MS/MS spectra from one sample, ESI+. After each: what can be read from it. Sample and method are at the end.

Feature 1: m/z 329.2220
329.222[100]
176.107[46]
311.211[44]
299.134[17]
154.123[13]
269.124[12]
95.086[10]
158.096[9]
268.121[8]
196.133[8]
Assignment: Ion formula probably C20H29N2O2+. Estimated probability 0.83. RT = 4.1 min.
Annotated peaks: 95.086 = C7H11+; 154.123 = C9H16NO+; 158.096 = C11H12N+; 176.107 = C11H14NO+; 196.133 = C11H18NO2+; 311.211 = C20H27N2O+; 329.222 = C20H29N2O2+ precursor

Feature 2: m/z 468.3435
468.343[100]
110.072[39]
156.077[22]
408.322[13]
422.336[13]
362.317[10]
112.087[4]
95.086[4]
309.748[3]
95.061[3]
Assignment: Ion formula probably C25H46N3O5+. Estimated probability 0.53. RT = 4.2 min.
Annotated peaks: 95.061 = C5H7N2+; 95.086 = C7H11+; 110.072 = C5H8N3+; 112.087 = C5H10N3+; 156.077 = C6H10N3O2+; 362.317 = C22H40N3O+; 408.322 = C23H42N3O3+; 468.343 = C25H46N3O5+ precursor

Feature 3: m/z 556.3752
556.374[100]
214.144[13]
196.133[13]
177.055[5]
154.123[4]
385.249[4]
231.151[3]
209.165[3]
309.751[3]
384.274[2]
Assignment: Small ions: 154.123 C9H16NO+. RT = 4.2 min

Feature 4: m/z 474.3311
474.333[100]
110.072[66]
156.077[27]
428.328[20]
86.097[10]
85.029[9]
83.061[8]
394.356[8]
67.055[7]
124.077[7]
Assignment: Small ions: 156.077 C6H10N3O2+, 110.072 C5H8N3+, 85.029 C4H5O2+. Possible markers: 110.072 (histidine immonium). Tentative formulas, best first: C27H44N3O4+ 0.21. RT = 4.2 min

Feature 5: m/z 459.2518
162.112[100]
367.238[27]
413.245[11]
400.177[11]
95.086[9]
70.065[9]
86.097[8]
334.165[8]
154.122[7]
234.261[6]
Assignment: Tentative formulas, best first: C22H39N2O6S+ 0.52. The first would be C22H38N2O6S as [M+H]+. Under C22H39N2O6S+: assigned ions: 162.112 C7H16NO3+, 154.122 C9H16NO+, 95.086 C7H11+, 86.097 C5H12N+, 70.065 C4H8N+. RT = 4.2 min

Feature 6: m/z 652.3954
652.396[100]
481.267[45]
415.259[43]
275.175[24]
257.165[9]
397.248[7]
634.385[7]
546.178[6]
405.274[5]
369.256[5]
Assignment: Mass differences fit H2O to 634.385. RT = 4.3 min

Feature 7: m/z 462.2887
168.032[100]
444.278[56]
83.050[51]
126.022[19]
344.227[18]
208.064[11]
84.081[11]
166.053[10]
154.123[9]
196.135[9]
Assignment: Ion formula probably C23H44NO6S+. Estimated probability 0.69. RT = 4.3 min.
Annotated peaks: 83.050 = C5H7O+; 84.081 = C5H10N+; 126.022 = C2H8NO3S+; 154.123 = C9H16NO+; 166.053 = C5H12NO3S+; 168.032 = C4H10NO4S+; 208.064 = C7H14NO4S+; 444.278 = C23H42NO5S+

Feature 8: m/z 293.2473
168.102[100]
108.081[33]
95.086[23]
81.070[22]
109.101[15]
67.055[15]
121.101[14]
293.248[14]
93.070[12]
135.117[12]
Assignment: Composition C19H33O2+; not identified further. RT = 4.3 min

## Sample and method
Source: Homo sapiens
MS platform: Q Exactive
Study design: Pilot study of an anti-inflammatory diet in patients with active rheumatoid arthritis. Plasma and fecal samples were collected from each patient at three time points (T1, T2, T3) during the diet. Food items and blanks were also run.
Sample: time: visit T3; method: C18 reverse phase, ESI positive, Q Exactive; treatment: anti-inflammatory diet; extract: methanol-water (1:1); material: feces; clinical group: rheumatoid arthritis
Title: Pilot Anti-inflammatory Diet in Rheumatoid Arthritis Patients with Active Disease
